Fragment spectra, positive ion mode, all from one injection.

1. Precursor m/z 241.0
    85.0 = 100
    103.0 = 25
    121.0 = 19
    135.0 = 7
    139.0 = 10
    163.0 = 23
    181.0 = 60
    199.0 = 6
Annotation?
Likely inorganic or metal-containing ion. RT 0.6 min.

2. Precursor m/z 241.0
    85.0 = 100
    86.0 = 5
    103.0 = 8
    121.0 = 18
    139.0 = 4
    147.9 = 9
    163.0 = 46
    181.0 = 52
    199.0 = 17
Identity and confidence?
Likely inorganic or metal-containing ion. RT 0.6 min.

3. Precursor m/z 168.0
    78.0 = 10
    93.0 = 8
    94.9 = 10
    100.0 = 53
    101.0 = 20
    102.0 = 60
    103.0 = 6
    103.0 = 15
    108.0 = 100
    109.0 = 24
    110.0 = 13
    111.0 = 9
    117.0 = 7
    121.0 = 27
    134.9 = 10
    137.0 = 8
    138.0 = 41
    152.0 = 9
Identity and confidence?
Likely magnesium adduct ion: MgC5H8N2OS+. RT 0.7 min.

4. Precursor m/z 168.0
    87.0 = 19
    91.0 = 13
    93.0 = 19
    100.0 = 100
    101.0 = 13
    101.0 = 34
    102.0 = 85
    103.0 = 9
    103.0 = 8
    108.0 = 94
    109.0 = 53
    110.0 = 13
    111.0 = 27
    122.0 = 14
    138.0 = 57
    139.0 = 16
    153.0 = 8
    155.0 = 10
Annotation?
Likely magnesium adduct ion: MgC5H8N2OS+. RT 0.7 min.

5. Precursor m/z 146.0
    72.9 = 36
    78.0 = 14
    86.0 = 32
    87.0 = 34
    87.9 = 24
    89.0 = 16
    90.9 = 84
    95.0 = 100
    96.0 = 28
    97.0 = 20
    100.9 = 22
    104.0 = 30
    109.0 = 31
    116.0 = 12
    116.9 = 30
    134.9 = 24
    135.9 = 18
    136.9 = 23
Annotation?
Likely inorganic or metal-containing ion. A better scan would help confirm this. RT 0.7 min.

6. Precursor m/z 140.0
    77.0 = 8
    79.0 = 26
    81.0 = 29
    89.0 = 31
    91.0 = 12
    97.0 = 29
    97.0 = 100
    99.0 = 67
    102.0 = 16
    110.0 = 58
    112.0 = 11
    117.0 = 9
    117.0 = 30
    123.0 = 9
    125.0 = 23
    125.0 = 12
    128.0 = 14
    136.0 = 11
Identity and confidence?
Best ion formula, uncertain: C2H7NO4P+. A better scan would help confirm this. RT 0.8 min.

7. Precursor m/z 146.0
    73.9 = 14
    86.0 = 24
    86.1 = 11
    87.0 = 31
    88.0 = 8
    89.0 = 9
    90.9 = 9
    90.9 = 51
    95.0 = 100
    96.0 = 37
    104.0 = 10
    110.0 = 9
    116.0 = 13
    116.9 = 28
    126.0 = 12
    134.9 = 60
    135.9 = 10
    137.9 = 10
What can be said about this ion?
Likely inorganic or metal-containing ion. A better scan would help confirm this. RT 0.8 min.

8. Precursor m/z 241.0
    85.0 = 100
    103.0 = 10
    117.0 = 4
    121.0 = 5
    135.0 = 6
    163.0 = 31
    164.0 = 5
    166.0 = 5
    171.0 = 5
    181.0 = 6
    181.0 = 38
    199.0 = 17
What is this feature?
Likely inorganic or metal-containing ion. RT 0.9 min.

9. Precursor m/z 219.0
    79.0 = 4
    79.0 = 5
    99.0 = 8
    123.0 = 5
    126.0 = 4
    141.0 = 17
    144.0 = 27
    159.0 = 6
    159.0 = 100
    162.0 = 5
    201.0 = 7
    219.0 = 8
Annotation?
Likely inorganic or metal-containing ion. A better scan would help confirm this. RT 0.9 min.

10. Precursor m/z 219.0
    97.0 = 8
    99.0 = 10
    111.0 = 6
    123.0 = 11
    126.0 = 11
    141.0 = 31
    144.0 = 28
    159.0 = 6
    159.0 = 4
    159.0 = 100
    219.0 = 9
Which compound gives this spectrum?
Likely inorganic or metal-containing ion. A better scan would help confirm this. RT 0.9 min.

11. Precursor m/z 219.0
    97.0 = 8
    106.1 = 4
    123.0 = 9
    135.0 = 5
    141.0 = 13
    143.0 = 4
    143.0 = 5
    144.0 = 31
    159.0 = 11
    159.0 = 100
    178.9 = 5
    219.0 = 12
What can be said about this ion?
Likely inorganic or metal-containing ion. A better scan would help confirm this. RT 1.0 min.

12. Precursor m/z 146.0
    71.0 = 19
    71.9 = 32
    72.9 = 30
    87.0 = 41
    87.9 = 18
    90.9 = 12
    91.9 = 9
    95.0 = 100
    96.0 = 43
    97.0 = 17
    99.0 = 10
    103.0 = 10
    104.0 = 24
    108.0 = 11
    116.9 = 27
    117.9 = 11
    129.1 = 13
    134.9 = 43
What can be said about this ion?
Likely inorganic or metal-containing ion. RT 1.0 min.

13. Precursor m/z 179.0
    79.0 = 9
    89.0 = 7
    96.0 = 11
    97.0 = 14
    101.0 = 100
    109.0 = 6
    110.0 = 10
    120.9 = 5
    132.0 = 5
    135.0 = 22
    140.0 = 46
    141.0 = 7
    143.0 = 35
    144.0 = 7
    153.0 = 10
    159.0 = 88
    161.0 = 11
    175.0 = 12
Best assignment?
Best ion formula, uncertain: C4H12NaO2S2+. A better scan would help confirm this. RT 1.1 min.

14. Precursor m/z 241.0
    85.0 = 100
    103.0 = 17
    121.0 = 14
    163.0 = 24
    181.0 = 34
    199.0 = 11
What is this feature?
Likely inorganic or metal-containing ion. RT 1.1 min.

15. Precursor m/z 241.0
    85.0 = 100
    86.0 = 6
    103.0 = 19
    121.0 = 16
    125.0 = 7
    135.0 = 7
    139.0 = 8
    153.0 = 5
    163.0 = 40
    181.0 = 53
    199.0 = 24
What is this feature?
Likely inorganic or metal-containing ion. RT 1.2 min.

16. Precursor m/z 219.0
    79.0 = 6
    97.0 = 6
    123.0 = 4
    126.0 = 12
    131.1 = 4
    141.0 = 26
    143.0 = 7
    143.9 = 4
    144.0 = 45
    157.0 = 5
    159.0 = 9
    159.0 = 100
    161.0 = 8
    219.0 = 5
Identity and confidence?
Likely inorganic or metal-containing ion. A better scan would help confirm this. RT 1.2 min.

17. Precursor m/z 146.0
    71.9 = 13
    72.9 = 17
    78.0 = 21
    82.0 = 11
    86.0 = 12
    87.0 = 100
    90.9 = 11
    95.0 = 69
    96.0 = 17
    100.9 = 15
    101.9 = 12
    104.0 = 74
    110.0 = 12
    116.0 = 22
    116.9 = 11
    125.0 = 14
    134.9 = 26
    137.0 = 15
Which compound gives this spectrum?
Likely inorganic or metal-containing ion. A better scan would help confirm this. RT 1.3 min.

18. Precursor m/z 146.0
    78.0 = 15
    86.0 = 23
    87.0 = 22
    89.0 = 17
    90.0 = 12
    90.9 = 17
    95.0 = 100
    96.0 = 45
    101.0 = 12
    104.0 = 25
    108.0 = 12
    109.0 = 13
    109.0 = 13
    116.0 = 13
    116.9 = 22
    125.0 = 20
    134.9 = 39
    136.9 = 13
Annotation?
Likely inorganic or metal-containing ion. A better scan would help confirm this. RT 1.3 min.

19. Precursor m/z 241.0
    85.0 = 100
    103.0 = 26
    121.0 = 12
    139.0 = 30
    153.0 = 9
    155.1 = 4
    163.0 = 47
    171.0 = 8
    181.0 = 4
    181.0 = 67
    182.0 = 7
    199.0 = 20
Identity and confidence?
Likely inorganic or metal-containing ion. RT 1.4 min.

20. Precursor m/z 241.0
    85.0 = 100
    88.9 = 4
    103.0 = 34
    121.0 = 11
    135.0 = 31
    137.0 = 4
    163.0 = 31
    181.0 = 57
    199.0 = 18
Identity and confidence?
Likely inorganic or metal-containing ion. RT 1.4 min.

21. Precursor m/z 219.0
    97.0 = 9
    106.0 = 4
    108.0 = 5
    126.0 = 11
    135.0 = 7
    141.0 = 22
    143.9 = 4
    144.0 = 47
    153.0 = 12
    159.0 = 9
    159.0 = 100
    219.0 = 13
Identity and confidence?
Likely inorganic or metal-containing ion. A better scan would help confirm this. RT 1.4 min.

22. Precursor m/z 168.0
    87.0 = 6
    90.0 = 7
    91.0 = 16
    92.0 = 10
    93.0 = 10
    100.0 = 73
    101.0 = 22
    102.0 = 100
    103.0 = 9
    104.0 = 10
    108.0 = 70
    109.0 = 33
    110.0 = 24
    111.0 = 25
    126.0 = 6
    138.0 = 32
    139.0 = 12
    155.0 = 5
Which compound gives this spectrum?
Likely magnesium adduct ion: MgC5H8N2OS+. RT 1.4 min.

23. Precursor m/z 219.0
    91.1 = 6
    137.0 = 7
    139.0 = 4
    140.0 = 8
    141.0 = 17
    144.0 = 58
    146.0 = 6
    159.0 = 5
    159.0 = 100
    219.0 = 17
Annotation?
Likely inorganic or metal-containing ion. A better scan would help confirm this. RT 1.4 min.

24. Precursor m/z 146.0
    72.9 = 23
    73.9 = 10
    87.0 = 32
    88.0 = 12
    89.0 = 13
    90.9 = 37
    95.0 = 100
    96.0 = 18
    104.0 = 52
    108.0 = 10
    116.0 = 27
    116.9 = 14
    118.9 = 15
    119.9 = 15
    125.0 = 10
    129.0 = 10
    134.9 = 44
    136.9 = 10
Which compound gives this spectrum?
Likely inorganic or metal-containing ion. A better scan would help confirm this. RT 1.5 min.

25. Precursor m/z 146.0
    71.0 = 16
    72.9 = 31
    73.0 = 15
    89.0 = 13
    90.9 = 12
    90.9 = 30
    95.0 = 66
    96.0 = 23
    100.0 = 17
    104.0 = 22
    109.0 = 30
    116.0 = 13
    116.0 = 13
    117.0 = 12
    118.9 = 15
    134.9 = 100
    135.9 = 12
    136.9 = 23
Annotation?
Likely inorganic or metal-containing ion. A better scan would help confirm this. RT 1.5 min.

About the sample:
Acquired on: Maxis II HD Bruker q-TOF
Preparation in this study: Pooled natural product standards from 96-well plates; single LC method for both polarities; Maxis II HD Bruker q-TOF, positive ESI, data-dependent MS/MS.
Run type: standard
Data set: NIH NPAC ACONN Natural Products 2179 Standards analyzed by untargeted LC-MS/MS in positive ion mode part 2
